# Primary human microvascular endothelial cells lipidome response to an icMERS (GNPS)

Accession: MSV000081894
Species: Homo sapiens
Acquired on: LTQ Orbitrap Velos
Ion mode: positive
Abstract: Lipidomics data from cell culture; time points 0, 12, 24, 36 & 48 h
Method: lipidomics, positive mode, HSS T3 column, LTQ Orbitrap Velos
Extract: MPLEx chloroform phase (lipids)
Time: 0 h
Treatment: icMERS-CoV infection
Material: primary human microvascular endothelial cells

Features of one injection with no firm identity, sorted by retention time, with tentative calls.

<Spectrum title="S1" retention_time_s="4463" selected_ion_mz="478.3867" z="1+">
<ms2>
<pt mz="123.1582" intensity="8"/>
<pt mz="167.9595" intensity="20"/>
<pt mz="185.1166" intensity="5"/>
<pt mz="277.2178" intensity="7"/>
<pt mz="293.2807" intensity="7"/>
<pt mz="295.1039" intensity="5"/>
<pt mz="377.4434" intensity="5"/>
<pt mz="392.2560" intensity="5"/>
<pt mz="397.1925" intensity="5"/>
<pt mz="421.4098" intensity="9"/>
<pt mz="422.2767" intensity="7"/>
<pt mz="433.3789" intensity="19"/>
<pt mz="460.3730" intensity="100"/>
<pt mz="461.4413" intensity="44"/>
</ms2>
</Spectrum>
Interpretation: Ion formula probably C29H52NO4+. This scan alone may not settle the call.

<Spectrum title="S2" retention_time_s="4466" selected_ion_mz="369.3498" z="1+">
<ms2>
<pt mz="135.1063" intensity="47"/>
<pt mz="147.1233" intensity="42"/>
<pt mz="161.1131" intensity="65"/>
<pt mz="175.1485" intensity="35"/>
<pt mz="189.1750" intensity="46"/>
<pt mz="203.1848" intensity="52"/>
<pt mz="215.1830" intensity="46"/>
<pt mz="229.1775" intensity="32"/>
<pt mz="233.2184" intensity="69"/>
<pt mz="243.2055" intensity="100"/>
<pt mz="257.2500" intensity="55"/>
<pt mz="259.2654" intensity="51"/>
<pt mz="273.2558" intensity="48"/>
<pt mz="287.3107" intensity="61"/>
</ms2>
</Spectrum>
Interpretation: The ion is C27H45+. This scan alone may not settle the call. Much of the strong signal is not assigned to this ion.

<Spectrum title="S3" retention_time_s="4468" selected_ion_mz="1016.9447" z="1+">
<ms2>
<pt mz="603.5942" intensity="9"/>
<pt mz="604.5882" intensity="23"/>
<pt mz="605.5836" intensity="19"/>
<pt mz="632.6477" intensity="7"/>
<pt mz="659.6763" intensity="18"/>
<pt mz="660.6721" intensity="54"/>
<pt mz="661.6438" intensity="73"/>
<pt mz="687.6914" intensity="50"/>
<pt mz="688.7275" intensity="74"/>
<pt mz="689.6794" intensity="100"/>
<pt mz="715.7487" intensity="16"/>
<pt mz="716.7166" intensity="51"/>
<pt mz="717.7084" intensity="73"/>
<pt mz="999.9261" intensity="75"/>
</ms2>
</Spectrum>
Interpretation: Ion formula probably C65H124NO6+. The selected precursor is its M+2 isotope peak.

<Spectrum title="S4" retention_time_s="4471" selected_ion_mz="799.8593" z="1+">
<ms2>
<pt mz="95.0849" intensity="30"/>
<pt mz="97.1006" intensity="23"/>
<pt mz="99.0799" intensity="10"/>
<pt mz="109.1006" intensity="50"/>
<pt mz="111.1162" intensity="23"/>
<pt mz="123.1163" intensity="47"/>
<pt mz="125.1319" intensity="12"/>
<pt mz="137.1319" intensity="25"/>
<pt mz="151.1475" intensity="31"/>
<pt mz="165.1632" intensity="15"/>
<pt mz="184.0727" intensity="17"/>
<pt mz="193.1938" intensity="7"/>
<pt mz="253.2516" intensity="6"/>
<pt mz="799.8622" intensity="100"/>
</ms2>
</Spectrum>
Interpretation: Low-mass fragments fit 165.1632 C12H21+, 151.1475 C11H19+, 137.1319 C10H17+, 125.1319 C9H17+, 123.1163 C9H15+, 111.1162 C8H15+, 109.1006 C8H13+, 97.1006 C7H13+, 95.0849 C7H11+.

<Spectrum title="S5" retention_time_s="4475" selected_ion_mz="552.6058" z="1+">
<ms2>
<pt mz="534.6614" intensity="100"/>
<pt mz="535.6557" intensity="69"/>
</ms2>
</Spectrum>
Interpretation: The ion is C37H78NO+. This scan alone may not settle the call.

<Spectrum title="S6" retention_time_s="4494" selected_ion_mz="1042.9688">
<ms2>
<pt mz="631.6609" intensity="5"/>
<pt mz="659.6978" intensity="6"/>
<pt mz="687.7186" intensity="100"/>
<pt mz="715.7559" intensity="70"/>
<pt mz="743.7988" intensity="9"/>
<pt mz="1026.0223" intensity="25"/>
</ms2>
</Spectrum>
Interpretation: Ion formula probably C67H128NO6+.

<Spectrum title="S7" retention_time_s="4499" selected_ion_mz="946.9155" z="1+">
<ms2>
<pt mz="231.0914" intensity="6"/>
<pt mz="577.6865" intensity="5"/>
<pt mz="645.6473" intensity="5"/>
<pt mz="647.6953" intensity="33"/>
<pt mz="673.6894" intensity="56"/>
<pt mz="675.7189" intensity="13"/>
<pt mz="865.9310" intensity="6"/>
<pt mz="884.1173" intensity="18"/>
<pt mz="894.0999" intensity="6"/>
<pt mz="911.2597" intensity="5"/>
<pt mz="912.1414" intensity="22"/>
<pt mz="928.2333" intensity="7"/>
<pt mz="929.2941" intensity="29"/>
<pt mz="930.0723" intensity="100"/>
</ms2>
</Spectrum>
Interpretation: Ion formula probably C61H120NO5+. This scan alone may not settle the call.

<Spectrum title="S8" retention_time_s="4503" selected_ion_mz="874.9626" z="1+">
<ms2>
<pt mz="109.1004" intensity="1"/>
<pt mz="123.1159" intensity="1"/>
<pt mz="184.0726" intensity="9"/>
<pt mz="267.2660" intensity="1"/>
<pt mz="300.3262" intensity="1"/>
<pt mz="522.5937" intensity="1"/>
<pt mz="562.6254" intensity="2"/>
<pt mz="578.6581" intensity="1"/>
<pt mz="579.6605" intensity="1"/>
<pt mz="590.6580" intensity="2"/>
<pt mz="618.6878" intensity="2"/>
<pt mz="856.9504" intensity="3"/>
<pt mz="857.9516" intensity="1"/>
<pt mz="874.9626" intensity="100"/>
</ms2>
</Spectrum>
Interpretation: Precursor loses H2O to 856.9504. Low-mass fragments fit 123.1159 C9H15+, 109.1004 C8H13+.

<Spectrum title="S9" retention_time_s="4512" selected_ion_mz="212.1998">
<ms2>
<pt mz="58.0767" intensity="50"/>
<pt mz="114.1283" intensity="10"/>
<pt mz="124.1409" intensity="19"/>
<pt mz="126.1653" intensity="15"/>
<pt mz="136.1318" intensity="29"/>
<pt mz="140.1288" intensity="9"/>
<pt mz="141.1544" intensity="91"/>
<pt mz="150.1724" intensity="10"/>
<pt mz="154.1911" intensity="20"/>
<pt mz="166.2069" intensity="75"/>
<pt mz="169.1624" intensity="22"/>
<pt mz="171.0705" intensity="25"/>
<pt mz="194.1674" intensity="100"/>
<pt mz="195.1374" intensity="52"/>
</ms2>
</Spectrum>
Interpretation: Ion formula probably C13H26NO+.

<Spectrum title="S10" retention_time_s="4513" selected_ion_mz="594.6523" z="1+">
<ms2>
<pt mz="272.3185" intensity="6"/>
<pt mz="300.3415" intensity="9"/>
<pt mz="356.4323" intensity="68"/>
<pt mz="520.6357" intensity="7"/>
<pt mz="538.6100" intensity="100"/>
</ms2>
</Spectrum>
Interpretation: Ion formula probably C40H84NO+. This scan alone may not settle the call.

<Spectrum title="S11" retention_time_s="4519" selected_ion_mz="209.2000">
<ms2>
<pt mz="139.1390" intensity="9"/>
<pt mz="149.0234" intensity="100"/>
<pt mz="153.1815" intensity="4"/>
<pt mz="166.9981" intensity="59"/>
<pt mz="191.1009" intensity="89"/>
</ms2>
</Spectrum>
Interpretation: The ion is C13H25N2+. This scan alone may not settle the call. Much of the strong signal is not assigned to this ion.

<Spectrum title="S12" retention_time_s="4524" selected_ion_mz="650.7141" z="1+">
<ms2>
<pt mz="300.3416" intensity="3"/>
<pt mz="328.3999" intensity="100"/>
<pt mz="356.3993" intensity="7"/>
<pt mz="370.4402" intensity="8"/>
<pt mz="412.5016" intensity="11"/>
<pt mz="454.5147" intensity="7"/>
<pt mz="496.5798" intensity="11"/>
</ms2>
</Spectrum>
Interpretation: Ion formula probably C44H92NO+. This scan alone may not settle the call. Much of the strong signal is not assigned to this ion.

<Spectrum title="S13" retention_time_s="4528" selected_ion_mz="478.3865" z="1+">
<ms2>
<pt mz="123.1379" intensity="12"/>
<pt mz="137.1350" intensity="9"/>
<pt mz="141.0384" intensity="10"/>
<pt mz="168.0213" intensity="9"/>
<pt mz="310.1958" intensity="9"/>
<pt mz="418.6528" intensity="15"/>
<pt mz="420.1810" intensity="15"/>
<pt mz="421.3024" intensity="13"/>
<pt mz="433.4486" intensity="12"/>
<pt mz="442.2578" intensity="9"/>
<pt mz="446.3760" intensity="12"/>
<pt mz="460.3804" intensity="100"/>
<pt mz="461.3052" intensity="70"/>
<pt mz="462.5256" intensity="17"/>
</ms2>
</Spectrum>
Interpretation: Ion formula probably C29H52NO4+.

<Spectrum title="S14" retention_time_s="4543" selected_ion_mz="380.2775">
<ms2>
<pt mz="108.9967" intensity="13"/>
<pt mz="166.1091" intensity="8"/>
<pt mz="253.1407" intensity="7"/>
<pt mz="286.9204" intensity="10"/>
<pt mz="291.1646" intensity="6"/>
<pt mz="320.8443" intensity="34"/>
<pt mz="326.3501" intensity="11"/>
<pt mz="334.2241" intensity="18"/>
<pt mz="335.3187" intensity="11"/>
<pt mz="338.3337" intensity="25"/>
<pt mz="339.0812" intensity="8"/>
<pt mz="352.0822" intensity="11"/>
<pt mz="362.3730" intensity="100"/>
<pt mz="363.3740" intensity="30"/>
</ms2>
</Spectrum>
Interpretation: Ion formula probably C22H38NO4+. This scan alone may not settle the call.

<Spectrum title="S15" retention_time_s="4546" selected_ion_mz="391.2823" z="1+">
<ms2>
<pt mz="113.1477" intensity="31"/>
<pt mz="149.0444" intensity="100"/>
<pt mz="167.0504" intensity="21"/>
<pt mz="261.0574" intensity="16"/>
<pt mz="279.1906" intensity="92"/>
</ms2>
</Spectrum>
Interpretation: Likely siloxane background ion.

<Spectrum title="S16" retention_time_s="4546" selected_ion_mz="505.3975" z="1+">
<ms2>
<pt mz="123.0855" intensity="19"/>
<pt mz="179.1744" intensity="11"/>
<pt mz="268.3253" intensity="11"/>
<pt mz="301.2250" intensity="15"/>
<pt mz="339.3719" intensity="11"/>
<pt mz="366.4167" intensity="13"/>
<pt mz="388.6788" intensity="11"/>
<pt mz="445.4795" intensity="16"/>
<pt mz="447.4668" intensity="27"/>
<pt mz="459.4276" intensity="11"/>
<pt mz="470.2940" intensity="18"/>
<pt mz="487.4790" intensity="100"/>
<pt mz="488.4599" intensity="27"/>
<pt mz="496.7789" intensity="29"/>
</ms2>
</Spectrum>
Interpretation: Ion formula probably C30H53N2O4+. This scan alone may not settle the call.

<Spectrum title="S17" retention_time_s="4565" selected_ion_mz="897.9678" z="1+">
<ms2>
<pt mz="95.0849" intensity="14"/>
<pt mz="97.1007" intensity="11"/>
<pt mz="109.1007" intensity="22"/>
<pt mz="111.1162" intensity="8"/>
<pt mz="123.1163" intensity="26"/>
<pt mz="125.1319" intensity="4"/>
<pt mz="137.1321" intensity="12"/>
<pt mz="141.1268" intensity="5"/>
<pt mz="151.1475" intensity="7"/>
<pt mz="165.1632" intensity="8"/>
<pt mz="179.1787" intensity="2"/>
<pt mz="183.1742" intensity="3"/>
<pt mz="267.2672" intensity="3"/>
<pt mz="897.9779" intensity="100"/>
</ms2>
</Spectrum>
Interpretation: Low-mass fragments fit 165.1632 C12H21+, 151.1475 C11H19+, 137.1321 C10H17+, 125.1319 C9H17+, 123.1163 C9H15+, 111.1162 C8H15+, 109.1007 C8H13+, 97.1007 C7H13+, 95.0849 C7H11+.

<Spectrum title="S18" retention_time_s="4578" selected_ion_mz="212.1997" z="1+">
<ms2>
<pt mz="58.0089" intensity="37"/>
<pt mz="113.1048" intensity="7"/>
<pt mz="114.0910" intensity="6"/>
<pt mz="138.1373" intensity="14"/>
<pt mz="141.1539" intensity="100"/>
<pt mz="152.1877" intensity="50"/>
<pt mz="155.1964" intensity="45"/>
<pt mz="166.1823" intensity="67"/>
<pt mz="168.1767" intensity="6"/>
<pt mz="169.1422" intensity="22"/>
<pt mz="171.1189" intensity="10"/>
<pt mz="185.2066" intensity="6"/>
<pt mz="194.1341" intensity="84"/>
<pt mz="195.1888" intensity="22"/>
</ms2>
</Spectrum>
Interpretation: Ion formula probably C13H26NO+. Much of the strong signal is not assigned to this ion.

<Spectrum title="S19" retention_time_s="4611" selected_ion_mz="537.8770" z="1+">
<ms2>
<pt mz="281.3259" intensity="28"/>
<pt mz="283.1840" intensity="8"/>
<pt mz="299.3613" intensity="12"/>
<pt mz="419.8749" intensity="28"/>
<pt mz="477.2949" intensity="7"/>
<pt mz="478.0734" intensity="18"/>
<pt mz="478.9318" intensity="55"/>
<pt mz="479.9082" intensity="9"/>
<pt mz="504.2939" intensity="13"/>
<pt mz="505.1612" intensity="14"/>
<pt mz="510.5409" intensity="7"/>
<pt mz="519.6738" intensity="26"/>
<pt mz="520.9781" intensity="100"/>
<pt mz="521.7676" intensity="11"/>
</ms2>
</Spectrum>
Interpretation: Likely inorganic or metal-containing ion. This scan alone may not settle the call.

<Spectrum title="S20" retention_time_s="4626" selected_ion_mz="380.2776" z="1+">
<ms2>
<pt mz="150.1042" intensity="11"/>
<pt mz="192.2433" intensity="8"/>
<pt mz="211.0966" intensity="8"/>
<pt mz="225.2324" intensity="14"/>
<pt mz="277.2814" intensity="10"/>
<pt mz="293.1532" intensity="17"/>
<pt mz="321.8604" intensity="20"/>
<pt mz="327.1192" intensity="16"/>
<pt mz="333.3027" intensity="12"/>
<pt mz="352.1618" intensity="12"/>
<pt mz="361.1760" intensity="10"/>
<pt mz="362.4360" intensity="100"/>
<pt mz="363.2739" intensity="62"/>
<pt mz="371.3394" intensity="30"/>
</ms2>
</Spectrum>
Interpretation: The ion is C22H38NO4+. This scan alone may not settle the call.

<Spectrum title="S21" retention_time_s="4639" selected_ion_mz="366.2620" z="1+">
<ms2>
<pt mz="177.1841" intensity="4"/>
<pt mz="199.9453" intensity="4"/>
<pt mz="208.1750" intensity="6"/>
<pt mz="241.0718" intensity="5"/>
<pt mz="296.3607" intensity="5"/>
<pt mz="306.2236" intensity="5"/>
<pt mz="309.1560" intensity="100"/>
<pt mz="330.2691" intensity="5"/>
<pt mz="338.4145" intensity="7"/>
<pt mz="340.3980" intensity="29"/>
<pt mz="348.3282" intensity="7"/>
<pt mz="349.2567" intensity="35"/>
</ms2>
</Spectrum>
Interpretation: Ion formula probably C21H36NO4+. This scan alone may not settle the call. Much of the strong signal is not assigned to this ion.

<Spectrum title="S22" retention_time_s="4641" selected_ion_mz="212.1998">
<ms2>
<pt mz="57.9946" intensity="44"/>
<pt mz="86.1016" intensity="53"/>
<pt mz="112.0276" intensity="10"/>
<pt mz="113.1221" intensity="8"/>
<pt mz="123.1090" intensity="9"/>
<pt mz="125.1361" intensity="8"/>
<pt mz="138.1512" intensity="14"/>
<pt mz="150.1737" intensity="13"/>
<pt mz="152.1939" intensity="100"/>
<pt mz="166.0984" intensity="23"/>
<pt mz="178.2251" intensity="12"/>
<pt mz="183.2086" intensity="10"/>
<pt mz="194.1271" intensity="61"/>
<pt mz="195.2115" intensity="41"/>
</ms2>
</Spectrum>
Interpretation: Ion formula probably C13H26NO+. Much of the strong signal is not assigned to this ion.

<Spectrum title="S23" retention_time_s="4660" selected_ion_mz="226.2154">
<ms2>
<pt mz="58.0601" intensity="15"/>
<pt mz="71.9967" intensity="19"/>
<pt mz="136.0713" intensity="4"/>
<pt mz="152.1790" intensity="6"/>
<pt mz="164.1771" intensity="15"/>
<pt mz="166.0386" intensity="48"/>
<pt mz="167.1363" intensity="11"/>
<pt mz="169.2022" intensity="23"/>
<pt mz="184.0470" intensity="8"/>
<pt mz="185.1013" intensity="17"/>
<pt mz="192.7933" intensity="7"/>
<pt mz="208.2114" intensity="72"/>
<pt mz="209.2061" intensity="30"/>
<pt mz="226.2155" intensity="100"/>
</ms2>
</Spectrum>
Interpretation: Ion formula probably C14H28NO+. This ion alone may not settle the call. Much of the strong signal is not assigned to this ion.

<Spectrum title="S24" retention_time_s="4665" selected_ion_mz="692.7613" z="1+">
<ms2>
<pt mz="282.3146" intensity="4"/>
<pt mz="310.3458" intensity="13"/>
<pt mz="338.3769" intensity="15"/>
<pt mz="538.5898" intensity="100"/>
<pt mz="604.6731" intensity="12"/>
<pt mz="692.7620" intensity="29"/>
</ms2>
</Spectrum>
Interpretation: Likely inorganic or metal-containing ion. This scan alone may not settle the call.

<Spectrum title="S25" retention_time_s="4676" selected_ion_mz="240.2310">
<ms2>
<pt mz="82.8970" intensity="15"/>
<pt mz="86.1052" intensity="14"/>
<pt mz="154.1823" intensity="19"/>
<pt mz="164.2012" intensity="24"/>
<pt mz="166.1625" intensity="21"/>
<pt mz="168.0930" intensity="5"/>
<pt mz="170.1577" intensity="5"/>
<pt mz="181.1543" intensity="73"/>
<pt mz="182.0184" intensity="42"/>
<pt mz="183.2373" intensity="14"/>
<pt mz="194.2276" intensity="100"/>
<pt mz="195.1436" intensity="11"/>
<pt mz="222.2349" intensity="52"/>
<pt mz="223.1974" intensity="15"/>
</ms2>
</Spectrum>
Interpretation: Ion formula probably C15H30NO+.

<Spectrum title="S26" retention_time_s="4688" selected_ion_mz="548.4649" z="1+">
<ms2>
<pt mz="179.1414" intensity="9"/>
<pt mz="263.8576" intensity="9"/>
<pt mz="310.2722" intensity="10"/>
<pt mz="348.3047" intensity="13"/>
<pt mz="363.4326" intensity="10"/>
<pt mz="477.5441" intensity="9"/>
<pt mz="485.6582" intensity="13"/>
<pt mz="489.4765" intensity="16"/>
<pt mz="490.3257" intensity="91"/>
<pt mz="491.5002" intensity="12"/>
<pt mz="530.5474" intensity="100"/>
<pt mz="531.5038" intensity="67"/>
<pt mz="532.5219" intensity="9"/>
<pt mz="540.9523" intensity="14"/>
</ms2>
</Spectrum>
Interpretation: Ion formula probably C34H62NO4+. This scan alone may not settle the call.

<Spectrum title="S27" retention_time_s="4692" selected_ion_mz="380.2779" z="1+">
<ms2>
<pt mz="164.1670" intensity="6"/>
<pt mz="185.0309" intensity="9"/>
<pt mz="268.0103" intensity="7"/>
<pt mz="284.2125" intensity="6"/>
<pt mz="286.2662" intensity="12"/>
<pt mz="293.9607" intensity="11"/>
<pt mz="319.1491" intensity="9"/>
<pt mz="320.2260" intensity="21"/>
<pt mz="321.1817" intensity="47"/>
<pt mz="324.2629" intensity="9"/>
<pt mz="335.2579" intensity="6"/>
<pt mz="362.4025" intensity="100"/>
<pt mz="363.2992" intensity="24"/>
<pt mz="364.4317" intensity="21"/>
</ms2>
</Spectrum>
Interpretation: Ion formula probably C22H38NO4+. Much of the strong signal is not assigned to this ion.

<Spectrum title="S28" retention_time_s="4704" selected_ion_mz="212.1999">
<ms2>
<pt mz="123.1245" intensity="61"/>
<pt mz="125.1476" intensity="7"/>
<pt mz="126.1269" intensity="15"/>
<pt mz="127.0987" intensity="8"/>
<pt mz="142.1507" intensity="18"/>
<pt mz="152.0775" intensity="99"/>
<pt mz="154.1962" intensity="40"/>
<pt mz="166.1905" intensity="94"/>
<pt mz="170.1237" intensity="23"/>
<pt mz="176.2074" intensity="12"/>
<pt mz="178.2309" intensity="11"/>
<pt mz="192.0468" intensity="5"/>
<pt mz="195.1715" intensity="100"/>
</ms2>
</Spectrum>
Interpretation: Ion formula probably C13H26NO+.

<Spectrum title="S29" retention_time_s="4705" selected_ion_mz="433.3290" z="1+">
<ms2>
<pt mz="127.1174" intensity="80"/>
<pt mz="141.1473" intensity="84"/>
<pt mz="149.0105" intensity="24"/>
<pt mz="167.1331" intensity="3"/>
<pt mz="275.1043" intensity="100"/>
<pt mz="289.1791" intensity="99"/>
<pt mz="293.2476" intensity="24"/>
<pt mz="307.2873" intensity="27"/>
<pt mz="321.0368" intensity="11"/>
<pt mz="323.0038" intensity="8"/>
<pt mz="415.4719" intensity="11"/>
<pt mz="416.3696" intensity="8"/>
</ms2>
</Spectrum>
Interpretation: Ion formula probably C27H45O4+. This scan alone may not settle the call. Much of the strong signal is not assigned to this ion.
